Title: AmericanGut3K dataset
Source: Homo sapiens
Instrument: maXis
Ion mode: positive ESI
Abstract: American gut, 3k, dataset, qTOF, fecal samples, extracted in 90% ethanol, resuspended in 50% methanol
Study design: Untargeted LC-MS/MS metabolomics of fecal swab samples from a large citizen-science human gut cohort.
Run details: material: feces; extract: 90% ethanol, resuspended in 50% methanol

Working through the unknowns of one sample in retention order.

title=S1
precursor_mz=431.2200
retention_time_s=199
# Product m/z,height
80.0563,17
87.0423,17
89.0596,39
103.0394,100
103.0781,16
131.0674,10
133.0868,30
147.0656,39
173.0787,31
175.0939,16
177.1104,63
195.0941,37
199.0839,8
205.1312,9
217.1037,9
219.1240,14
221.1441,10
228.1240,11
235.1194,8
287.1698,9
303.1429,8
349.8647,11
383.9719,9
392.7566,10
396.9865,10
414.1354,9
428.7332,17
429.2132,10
Fragments with one fitting formula: 103.0394 C4H7O3+, 89.0596 C4H9O2+.

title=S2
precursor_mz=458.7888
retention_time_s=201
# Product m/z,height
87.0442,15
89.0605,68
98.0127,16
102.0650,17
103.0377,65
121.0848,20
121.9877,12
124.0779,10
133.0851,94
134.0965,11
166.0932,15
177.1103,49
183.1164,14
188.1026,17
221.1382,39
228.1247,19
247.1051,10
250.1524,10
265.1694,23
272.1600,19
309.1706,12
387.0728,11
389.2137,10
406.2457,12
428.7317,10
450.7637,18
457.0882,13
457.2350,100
Fragments with one fitting formula: 121.0848 C5H13O3+, 102.0650 C3H8N3O+, 89.0605 C4H9O2+.

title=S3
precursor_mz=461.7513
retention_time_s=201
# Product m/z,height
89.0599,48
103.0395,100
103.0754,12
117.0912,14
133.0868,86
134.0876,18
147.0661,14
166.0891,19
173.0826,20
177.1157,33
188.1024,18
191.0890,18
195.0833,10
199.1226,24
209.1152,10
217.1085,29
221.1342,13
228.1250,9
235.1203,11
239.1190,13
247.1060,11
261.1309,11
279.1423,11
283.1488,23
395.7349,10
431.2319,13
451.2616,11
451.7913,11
Fragments with one fitting formula: 117.0912 C6H13O2+, 103.0395 C4H7O3+, 89.0599 C4H9O2+.

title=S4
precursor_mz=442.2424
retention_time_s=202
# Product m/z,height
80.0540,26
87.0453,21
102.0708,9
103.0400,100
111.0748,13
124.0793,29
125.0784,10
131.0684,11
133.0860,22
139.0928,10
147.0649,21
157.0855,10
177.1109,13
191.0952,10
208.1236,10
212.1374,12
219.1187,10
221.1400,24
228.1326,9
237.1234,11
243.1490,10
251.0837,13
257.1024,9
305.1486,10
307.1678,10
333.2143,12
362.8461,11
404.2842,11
Fragments with one fitting formula: 133.0860 C6H13O3+.

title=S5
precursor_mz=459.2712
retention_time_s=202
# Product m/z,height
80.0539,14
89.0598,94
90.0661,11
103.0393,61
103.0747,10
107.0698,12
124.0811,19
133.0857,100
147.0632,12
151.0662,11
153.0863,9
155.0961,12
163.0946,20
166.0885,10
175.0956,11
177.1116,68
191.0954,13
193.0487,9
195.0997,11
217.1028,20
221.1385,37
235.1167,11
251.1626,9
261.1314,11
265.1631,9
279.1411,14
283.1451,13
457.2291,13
Assigned ions: 177.1116 C8H17O4+, 133.0857 C6H13O3+, 103.0393 C4H7O3+, 89.0598 C4H9O2+. [M+H]+ of C20H43O9P; probably CCCCCCCCCCOCCOCCOCCOCCOCCOP(=O)(O)O or a near isomer. Estimated probability 0.72.
Candidates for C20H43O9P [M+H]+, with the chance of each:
CCCCCCCCCCOCCOCCOCCOCCOCCOP(=O)(O)O: 0.72
other: 0.28

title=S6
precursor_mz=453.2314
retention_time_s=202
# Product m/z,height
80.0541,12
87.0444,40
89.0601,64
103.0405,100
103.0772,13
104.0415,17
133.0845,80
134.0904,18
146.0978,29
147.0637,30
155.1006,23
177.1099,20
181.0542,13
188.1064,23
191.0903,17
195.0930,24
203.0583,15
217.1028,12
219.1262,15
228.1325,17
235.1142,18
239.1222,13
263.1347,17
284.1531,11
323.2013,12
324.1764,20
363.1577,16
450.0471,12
Tentative composition C20H37O11+. A better scan would help confirm this. Much of the strong signal is not assigned to this ion.

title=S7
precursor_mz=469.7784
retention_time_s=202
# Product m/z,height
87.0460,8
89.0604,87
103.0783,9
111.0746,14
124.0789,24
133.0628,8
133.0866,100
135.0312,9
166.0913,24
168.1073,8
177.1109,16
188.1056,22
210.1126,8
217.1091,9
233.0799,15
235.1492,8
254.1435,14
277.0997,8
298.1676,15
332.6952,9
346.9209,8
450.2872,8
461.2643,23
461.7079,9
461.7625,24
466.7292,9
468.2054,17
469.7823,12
Fragments with one fitting formula: 133.0866 C6H13O3+, 89.0604 C4H9O2+.

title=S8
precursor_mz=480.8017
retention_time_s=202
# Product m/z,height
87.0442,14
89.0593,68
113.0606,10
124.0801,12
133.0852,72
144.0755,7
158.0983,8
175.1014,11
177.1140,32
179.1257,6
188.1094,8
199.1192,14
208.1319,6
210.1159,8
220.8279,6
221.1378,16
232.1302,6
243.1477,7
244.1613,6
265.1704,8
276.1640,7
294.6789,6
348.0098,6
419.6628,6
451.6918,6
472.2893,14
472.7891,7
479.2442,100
Fragments with one fitting formula: 144.0755 C5H10N3O2+, 89.0593 C4H9O2+, 87.0442 C4H7O2+.

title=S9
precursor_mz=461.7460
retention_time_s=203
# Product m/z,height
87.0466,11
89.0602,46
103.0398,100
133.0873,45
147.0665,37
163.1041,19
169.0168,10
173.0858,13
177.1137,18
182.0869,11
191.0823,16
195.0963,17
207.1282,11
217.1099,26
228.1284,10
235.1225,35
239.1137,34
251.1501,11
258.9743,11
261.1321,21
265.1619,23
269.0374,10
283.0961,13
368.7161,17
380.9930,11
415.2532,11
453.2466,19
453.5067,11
Fragments with one fitting formula: 103.0398 C4H7O3+, 89.0602 C4H9O2+.

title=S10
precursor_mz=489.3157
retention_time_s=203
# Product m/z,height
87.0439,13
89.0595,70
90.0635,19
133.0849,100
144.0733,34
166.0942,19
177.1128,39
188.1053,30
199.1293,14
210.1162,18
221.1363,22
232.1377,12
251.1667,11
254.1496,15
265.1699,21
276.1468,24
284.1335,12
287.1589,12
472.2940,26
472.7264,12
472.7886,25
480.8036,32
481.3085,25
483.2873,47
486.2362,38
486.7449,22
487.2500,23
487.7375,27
Fragments with one fitting formula: 89.0595 C4H9O2+, 87.0439 C4H7O2+.

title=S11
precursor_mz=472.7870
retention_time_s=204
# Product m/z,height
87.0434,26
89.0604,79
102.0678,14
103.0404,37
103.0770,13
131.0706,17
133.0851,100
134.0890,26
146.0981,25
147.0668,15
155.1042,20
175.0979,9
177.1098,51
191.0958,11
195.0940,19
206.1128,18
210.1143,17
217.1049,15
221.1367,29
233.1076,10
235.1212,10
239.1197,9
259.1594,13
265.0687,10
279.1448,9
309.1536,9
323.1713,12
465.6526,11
Fragments with one fitting formula: 131.0706 C6H11O3+, 89.0604 C4H9O2+, 87.0434 C4H7O2+.

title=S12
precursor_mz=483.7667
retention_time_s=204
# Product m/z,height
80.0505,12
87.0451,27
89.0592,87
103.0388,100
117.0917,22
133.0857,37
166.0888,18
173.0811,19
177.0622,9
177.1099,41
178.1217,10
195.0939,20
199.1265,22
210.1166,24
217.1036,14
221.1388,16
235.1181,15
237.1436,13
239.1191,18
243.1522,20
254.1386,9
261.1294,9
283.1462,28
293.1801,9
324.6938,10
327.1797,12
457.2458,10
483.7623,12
Fragments with one fitting formula: 117.0917 C6H13O2+, 103.0388 C4H7O3+, 89.0592 C4H9O2+.

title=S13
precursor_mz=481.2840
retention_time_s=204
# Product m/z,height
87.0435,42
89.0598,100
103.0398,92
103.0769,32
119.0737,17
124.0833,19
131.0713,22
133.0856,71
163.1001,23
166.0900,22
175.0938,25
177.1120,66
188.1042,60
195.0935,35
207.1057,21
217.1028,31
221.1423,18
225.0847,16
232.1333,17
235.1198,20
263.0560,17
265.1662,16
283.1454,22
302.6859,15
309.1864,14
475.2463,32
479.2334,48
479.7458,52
Fragments with one fitting formula: 103.0398 C4H7O3+, 89.0598 C4H9O2+, 87.0435 C4H7O2+.

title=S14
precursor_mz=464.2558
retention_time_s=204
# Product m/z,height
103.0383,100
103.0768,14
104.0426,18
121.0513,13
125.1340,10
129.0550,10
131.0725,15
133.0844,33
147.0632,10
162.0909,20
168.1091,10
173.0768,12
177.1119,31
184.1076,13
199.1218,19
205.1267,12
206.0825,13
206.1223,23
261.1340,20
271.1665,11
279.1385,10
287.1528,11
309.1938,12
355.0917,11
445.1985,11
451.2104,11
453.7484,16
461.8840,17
Fragments with one fitting formula: 129.0550 C6H9O3+, 103.0383 C4H7O3+.

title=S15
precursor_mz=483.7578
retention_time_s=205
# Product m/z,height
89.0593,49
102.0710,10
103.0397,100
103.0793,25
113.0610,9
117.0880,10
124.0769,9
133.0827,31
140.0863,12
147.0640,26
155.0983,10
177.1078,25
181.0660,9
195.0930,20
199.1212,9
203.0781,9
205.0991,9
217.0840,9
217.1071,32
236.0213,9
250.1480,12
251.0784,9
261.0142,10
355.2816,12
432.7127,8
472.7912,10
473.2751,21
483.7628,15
Fragments with one fitting formula: 103.0397 C4H7O3+, 89.0593 C4H9O2+.

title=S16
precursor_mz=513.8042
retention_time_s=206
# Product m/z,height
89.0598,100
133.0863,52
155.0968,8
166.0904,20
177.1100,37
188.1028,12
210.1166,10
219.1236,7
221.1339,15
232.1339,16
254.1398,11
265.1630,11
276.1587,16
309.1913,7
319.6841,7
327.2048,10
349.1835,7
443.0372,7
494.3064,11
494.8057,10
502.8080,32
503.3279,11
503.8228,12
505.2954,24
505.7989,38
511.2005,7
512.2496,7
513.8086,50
Fragments with one fitting formula: 133.0863 C6H13O3+, 89.0598 C4H9O2+.

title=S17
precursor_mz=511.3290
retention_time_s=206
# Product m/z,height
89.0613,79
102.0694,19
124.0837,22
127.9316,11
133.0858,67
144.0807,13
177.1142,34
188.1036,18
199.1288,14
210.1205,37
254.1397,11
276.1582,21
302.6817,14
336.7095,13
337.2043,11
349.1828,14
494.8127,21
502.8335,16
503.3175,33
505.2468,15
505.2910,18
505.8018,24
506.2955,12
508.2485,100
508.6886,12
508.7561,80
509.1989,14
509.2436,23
Tentative composition C28H47O8+. A better scan would help confirm this. Much of the strong signal is not assigned to this ion.

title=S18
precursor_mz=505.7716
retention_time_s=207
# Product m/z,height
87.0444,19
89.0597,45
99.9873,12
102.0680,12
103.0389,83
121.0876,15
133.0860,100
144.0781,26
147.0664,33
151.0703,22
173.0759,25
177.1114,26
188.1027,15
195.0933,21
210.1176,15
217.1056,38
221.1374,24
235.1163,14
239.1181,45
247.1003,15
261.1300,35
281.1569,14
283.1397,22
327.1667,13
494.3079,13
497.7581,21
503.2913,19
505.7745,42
Fragments with one fitting formula: 133.0860 C6H13O3+, 103.0389 C4H7O3+, 89.0597 C4H9O2+.

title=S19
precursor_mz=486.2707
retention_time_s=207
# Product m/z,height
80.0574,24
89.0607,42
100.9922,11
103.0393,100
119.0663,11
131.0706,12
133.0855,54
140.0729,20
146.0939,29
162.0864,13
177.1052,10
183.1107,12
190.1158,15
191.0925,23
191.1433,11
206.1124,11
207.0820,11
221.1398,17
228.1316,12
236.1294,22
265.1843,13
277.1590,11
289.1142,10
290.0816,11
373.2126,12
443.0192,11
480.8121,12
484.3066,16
Fragments with one fitting formula: 131.0706 C6H11O3+, 103.0393 C4H7O3+.
